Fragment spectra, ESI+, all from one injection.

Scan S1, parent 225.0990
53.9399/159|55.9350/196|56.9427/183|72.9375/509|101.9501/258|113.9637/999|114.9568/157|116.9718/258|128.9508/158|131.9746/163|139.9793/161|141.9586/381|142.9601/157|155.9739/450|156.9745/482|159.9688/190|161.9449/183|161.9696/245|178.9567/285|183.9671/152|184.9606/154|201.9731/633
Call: Likely inorganic or metal-containing ion. Retention time: 12.3 min.

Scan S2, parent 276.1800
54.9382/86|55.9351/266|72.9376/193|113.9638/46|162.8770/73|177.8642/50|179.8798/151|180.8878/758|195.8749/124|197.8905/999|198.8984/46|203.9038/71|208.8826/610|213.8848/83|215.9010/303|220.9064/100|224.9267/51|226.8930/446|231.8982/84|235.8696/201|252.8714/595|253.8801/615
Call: Likely inorganic or metal-containing ion. Retention time: 12.4 min.

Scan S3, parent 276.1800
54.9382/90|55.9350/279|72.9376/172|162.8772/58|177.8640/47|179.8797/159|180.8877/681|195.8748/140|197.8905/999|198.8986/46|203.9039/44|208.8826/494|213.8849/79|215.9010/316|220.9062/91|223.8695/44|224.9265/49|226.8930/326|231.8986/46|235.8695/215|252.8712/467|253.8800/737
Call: Likely inorganic or metal-containing ion. Retention time: 12.5 min.

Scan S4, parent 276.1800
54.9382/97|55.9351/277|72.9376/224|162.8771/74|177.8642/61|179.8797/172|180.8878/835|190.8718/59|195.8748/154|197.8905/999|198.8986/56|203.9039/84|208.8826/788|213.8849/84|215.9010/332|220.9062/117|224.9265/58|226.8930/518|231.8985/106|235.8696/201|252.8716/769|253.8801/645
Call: Likely inorganic or metal-containing ion. Retention time: 12.4 min.

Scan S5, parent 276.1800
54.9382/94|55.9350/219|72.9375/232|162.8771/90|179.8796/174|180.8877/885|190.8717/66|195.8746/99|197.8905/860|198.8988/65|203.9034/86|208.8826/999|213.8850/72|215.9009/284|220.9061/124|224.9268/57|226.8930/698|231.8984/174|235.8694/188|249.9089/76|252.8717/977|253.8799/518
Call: Likely inorganic or metal-containing ion. Retention time: 12.3 min.

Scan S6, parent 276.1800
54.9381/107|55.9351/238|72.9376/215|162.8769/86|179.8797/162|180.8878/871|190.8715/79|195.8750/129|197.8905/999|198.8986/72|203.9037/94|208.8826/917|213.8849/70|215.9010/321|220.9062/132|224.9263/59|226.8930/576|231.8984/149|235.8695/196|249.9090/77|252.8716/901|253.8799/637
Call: Likely inorganic or metal-containing ion. Retention time: 12.4 min.

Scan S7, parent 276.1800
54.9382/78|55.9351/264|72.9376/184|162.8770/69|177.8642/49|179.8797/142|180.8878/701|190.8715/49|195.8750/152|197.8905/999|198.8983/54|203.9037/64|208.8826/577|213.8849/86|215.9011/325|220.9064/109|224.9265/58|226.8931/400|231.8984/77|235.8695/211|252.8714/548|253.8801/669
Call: Likely inorganic or metal-containing ion. Retention time: 12.4 min.

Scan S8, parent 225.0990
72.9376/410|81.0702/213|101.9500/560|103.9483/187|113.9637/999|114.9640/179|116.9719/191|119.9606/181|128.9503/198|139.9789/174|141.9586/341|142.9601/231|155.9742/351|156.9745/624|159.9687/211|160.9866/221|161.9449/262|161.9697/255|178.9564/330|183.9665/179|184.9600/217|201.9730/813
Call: Likely inorganic or metal-containing ion. Retention time: 12.3 min.

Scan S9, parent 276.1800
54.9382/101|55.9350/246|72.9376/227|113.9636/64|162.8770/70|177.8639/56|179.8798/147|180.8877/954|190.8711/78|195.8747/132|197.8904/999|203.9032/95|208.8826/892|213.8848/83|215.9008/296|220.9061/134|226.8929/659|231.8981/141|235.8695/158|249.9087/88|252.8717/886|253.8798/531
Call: Likely inorganic or metal-containing ion. Retention time: 12.3 min.

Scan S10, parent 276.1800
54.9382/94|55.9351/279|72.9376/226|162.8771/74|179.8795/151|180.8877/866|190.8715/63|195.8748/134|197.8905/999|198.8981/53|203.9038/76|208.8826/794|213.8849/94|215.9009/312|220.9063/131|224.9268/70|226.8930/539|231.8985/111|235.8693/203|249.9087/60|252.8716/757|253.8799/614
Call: Likely inorganic or metal-containing ion. Retention time: 12.4 min.

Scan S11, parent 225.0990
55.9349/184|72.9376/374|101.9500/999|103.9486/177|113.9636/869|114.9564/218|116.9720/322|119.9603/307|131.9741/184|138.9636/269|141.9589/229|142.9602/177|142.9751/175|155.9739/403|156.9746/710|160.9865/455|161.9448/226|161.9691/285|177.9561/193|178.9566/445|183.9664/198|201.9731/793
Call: Likely inorganic or metal-containing ion. Retention time: 12.3 min.

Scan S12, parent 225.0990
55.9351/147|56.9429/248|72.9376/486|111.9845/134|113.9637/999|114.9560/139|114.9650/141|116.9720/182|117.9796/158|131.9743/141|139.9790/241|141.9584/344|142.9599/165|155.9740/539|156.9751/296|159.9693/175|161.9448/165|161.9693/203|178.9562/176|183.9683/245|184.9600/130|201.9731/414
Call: Likely inorganic or metal-containing ion. Retention time: 12.4 min.

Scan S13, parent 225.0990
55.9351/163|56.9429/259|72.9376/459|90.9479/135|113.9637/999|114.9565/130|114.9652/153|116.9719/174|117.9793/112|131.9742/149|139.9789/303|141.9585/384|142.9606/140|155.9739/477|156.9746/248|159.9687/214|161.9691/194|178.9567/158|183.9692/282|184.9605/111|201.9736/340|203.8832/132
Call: Likely inorganic or metal-containing ion. Retention time: 12.4 min.

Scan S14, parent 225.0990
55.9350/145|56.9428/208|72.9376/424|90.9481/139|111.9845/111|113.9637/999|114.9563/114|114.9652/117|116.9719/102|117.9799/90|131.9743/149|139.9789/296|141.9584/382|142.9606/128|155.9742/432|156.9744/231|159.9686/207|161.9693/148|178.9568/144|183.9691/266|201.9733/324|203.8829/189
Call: Likely inorganic or metal-containing ion. Retention time: 12.5 min.

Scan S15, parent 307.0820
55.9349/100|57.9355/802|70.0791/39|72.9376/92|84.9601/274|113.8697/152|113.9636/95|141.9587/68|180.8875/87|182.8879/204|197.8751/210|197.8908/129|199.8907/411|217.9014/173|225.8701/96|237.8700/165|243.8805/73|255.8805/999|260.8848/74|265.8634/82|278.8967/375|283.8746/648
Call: Tentative composition C16H11N4O3+. The call may need more than this one scan. Some main peaks are unassigned, so the spectrum may be mixed. Retention time: 12.3 min.

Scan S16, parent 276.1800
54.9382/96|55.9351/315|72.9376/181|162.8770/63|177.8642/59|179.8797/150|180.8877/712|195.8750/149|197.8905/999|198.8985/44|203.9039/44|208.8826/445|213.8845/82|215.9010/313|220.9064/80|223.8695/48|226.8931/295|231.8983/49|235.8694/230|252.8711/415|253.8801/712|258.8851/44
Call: Likely inorganic or metal-containing ion. Retention time: 12.5 min.

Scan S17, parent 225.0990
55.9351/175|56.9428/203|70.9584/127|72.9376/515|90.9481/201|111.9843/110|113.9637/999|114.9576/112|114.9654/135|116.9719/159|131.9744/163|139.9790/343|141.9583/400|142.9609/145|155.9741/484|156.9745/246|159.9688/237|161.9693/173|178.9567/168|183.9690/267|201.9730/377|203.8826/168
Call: Likely inorganic or metal-containing ion. Retention time: 12.4 min.

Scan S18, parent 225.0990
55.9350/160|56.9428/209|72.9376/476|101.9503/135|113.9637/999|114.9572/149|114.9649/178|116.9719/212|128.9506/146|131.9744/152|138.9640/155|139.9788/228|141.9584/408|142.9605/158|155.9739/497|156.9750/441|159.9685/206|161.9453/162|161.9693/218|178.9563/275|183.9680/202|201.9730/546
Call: Likely inorganic or metal-containing ion. Retention time: 12.4 min.

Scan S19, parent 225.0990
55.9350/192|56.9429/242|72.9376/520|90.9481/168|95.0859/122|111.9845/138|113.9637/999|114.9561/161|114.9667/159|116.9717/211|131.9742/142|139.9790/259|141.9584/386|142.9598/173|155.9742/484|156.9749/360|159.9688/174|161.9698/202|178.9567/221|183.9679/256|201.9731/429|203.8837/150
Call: Likely inorganic or metal-containing ion. Retention time: 12.4 min.

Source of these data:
Source: Papio
Instrument: Q Exactive
Preparation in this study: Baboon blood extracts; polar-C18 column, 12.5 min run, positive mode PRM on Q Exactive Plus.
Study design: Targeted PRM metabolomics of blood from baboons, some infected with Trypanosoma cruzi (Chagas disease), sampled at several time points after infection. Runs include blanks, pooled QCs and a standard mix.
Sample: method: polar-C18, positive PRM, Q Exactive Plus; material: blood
Data set: Massive UTEP BB Pos PRM 04192019
